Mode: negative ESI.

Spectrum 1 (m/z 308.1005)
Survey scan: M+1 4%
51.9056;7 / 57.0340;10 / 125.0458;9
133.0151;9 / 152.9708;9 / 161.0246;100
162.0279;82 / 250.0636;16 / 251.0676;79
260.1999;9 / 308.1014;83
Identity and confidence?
Ion formula C19H15O4-; adduct and structure open. What was isolated is the M+1 isotope of that ion. Retention time: 223 s.

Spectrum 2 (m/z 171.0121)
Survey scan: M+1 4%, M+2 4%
79.9570;4 / 107.0503;3 "C7H7O- (loss of O2S)" / 112.9880;1
171.0122;100 "C7H7O3S- (precursor)"
Identity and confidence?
[M-H]- of C7H8O3S; a weak lead is p-Toluenesulfonic acid, Cc1ccc(S(=O)(=O)O)cc1 or something close to it. Estimated probability 0.57. Retention time: 225 s.
Chance of each structure for C7H8O3S [M-H]-: p-Toluenesulfonic acid, Cc1ccc(S(=O)(=O)O)cc1 (26%) | 2-Methylbenzenesulfonic acid, Cc1ccccc1S(=O)(=O)O (23%) | 3-methylbenzenesulfonic acid, Cc1cccc(S(=O)(=O)O)c1 (7%) | cyclohepta-1,3,6-triene-1-sulfonic acid, O=S(=O)(O)C1=CC=CCC=C1 (3%) | other (41%)

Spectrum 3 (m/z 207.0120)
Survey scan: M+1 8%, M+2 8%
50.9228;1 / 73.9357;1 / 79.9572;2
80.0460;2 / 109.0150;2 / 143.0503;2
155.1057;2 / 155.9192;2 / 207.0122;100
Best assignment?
[M-H]- of C10H8O3S; best candidate, uncertain: 1-naphthalenesulfonate, O=S(=O)(O)c1cccc2ccccc12. Retention time: 228 s.

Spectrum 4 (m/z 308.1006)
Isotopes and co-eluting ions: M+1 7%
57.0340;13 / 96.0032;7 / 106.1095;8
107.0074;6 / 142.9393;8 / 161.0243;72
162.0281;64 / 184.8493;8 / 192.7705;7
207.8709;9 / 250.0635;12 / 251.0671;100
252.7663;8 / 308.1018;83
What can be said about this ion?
Ion formula C19H15O4-; adduct and structure open. What was isolated is the M+1 isotope of that ion. Retention time: 231 s.

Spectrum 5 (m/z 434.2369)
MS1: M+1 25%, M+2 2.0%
51.0739;1 / 59.9132;1 / 66.0188;1
72.0212;1 / 78.0815;1 / 79.9570;12
80.9648;2 "HO3S-" / 106.9808;5 "C2H3O3S-" / 124.0073;9 "C2H6NO3S-"
150.9945;1 / 170.8850;1 / 214.0049;1
217.2236;1 / 434.2373;100 "C24H36NO4S- (precursor)"
Which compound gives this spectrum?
Tentatively the lipid FA 22:6 amide of taurine (C24H37NO4S, [M-H]-). Estimated probability 0.76. Retention time: 236 s.

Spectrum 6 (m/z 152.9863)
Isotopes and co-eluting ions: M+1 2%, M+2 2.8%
61.9877;1 / 76.9699;13 "CHO2S- (loss of C2H4O3)" / 79.9570;32
80.9649;2 / 96.9600;6 "HO4S- (loss of C3H4O)" / 120.9602;100 "C2HO4S- (loss of CH4O)"
152.9864;88 "C3H5O5S- (precursor)"
What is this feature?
[M-H]- of C3H6O5S; a weak lead is 2-methoxy-2-oxoethanesulfonic acid, COC(=O)CS(=O)(=O)O or something close to it. Estimated probability 0.51. Retention time: 238 s.
Chance of each structure for C3H6O5S [M-H]-: 2-methoxy-2-oxoethanesulfonic acid, COC(=O)CS(=O)(=O)O (43%) | other (57%)

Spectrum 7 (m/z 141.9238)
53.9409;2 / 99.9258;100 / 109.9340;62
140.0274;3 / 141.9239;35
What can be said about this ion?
Reads as inorganic or metal-containing ion. Estimated probability 0.65. Retention time: 238 s.

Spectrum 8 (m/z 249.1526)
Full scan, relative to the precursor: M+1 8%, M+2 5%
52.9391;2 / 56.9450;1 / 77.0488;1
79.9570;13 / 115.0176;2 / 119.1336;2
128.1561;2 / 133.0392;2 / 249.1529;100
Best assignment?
Best ion formula, uncertain: C12H25O3S-. Estimated probability 0.66. Retention time: 244 s.
Chance of each structure for C12H26O3S [M-H]-: 1-dodecanesulfonic acid, CCCCCCCCCCCCS(=O)(=O)O (50%) | other (50%)

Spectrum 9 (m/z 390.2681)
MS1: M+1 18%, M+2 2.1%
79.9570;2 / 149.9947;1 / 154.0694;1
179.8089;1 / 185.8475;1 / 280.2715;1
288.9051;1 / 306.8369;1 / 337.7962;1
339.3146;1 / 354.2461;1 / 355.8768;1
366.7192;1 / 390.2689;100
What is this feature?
Ion formula C20H40NO4S-; adduct and structure open. A better scan would help confirm this. Retention time: 246 s.

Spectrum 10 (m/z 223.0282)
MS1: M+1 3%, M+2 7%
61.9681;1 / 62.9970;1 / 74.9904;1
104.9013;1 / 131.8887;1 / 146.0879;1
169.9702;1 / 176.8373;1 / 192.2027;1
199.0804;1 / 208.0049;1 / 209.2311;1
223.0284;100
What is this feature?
Best ion formula, uncertain: C7H11O6S-. A better scan would help confirm this. Retention time: 247 s.

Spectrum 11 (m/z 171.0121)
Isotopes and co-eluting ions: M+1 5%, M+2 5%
57.0210;1 / 79.9570;4 / 88.0826;2
100.9528;2 / 107.0467;1 / 107.0502;4 "C7H7O- (loss of O2S)"
171.0122;100 "C7H7O3S- (precursor)"
Which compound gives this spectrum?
[M-H]- of C7H8O3S; best candidate, uncertain: p-Toluenesulfonic acid, Cc1ccc(S(=O)(=O)O)cc1. Estimated probability 0.56. Retention time: 249 s.
Chance of each structure for C7H8O3S [M-H]-: p-Toluenesulfonic acid, Cc1ccc(S(=O)(=O)O)cc1 (56%) | 2-Methylbenzenesulfonic acid, Cc1ccccc1S(=O)(=O)O (22%) | Phenylmethanesulfonic acid, O=S(=O)(O)Cc1ccccc1 (4%) | other (18%)

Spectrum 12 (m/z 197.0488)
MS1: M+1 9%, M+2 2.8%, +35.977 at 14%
53.9595;2 / 79.9571;11 / 80.0473;2
94.9807;17 "CH3O3S-" / 96.9603;3 "HO4S-" / 133.9431;2
162.8389;3 / 165.9773;2 / 197.0490;100 "C6H13O5S- (precursor)"
Best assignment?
Ion C6H13O5S-, likely [M-H]- of C6H14O5S; structure open. A better scan would help confirm this. Estimated probability 0.88. Retention time: 251 s.

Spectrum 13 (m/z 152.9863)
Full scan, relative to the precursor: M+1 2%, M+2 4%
76.9699;12 "CHO2S- (loss of C2H4O3)" / 79.9570;32 / 80.9649;2
96.9601;4 "HO4S- (loss of C3H4O)" / 120.9601;100 "C2HO4S- (loss of CH4O)" / 152.9864;90 "C3H5O5S- (precursor)"
What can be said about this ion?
[M-H]- of C3H6O5S; a weak lead is 2-methoxy-2-oxoethanesulfonic acid, COC(=O)CS(=O)(=O)O or something close to it. Class: Organic sulfonic acids and derivatives. Estimated probability 0.51. Retention time: 252 s.
Chance of each structure for C3H6O5S [M-H]-: 2-methoxy-2-oxoethanesulfonic acid, COC(=O)CS(=O)(=O)O (43%) | other (57%)

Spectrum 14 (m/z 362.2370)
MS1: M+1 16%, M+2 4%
79.9570;1 / 106.9808;1 "C2H3O3S-" / 121.9855;1
124.0075;1 "C2H6NO3S-" / 362.2373;100 "C18H36NO4S- (precursor)"
Best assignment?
Likely Tau-C16:0, CCCCCCCCCCCCCCCC(=O)NCCS(=O)(=O)O or a close isomer (C18H37NO4S, [M-H]-). Estimated probability 0.78. Retention time: 253 s.
Chance of each structure for C18H37NO4S [M-H]-: Tau-C16:0, CCCCCCCCCCCCCCCC(=O)NCCS(=O)(=O)O (78%) | other (22%)

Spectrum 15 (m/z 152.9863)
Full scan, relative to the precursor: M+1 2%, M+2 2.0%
57.9596;2 / 76.0731;2 / 76.9699;13 "CHO2S- (loss of C2H4O3)"
78.9763;2 / 79.9571;37 / 80.9648;3
90.0409;1 / 96.9600;7 "HO4S- (loss of C3H4O)" / 106.0769;2
120.9601;100 "C2HO4S- (loss of CH4O)" / 134.9721;2 / 145.1584;2
152.9864;96 "C3H5O5S- (precursor)"
What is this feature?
[M-H]- of C3H6O5S; a weak lead is 2-methoxy-2-oxoethanesulfonic acid, COC(=O)CS(=O)(=O)O or something close to it. Estimated probability 0.51. Retention time: 260 s.
Chance of each structure for C3H6O5S [M-H]-: 2-methoxy-2-oxoethanesulfonic acid, COC(=O)CS(=O)(=O)O (43%) | other (57%)

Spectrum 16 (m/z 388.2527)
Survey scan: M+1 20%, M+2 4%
60.9444;1 / 79.9571;2 / 80.9650;1 "HO3S-"
81.9805;1 / 106.9808;1 "C2H3O3S-" / 388.2530;100 "C20H38NO4S- (precursor)"
Which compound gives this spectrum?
Ion C20H38NO4S-, likely [M-H]- of C20H39NO4S; structure open. Estimated probability 0.88. Retention time: 261 s.

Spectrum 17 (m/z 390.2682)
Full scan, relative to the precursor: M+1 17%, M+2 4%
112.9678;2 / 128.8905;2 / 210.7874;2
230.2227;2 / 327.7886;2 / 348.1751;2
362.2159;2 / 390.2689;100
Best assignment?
Ion formula C20H40NO4S-; adduct and structure open. A better scan would help confirm this. Retention time: 261 s.

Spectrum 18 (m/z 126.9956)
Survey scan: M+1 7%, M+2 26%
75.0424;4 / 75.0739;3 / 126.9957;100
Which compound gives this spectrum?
Best ion formula, uncertain: C6H4ClO-. A better scan would help confirm this. Retention time: 262 s.

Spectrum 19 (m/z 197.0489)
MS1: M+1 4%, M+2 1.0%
63.0679;1 / 64.9512;1 / 79.9569;3
94.9808;13 "CH3O3S-" / 116.8673;1 / 184.1330;2
185.0795;1 / 197.0490;100 "C6H13O5S- (precursor)"
What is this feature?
Ion C6H13O5S-, likely [M-H]- of C6H14O5S; structure open. Class: Organic sulfonic acids and derivatives. Estimated probability 0.71. Retention time: 265 s.

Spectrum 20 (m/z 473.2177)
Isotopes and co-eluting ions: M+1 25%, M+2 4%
59.0133;100 "C2H3O2-" / 354.7444;1
What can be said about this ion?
Best ion formula, uncertain: C26H33O8-. A better scan would help confirm this. Estimated probability 0.72. Retention time: 268 s.

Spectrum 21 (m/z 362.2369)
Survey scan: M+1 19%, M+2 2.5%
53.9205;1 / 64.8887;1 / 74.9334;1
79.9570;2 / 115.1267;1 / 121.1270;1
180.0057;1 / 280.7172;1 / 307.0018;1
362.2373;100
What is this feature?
Ion formula C18H36NO4S-; adduct and structure open. A better scan would help confirm this. Retention time: 268 s.

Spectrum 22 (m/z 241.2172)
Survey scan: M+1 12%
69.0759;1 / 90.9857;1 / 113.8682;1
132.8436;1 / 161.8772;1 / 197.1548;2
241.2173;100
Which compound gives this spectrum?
Best ion formula, uncertain: C15H29O2-. Retention time: 273 s.

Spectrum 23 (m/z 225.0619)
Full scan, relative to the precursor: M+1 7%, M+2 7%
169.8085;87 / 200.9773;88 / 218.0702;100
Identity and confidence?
Best ion formula, uncertain: C7H13O8-. Retention time: 274 s.

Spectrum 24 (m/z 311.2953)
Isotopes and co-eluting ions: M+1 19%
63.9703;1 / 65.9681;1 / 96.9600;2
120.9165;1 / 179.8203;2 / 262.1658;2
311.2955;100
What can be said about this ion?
Best ion formula, uncertain: C20H39O2-. Retention time: 281 s.

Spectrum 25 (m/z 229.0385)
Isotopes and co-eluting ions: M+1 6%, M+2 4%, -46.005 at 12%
63.8913;1 / 68.8947;2 / 96.9601;25 "HO4S-"
113.0610;3 "C6H9O2-" / 116.1113;2 / 133.8386;2
145.9727;2 / 164.9619;2 / 165.9137;2
209.8396;2 / 229.0387;100 "C6H13O7S- (precursor)"
Annotation?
Best ion formula, uncertain: C6H13O7S-. Estimated probability 0.52. Retention time: 281 s.

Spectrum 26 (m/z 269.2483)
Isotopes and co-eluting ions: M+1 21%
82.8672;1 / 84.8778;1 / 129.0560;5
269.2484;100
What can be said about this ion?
Best ion formula, uncertain: C17H33O2-. Retention time: 282 s.

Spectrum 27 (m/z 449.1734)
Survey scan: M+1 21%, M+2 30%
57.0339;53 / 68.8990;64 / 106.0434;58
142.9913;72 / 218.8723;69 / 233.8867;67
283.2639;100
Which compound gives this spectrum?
Best ion formula, uncertain: C24H30ClO6-. Some main peaks are unassigned, so the spectrum may be mixed. Retention time: 283 s.

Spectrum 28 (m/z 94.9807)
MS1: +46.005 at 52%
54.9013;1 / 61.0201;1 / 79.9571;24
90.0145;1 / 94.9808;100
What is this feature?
[M-H]- of CH4O3S; best candidate, uncertain: Methanesulfonic acid, CS(=O)(=O)O. Estimated probability 0.60. Retention time: 287 s.
Chance of each structure for CH4O3S [M-H]-: Methanesulfonic acid, CS(=O)(=O)O (60%) | methyl hydrogen sulfite, COS(=O)O (3%) | methanesulfinoperoxoic acid, CS(=O)OO (3%) | other (34%)

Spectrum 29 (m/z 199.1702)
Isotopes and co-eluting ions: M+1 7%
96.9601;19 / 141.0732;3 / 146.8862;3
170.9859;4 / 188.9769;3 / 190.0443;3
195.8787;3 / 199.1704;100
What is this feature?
Best ion formula, uncertain: C12H23O2-. Retention time: 289 s.

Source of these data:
Sample origin: Mus musculus
Acquired on: Thermo Exactive Plus Orbitrap
Material: bone marrow-derived macrophages
Time: 9 h
Genotype: wild type
Treatment: cystine starvation plus LPS
Method: HILIC, negative mode
Sample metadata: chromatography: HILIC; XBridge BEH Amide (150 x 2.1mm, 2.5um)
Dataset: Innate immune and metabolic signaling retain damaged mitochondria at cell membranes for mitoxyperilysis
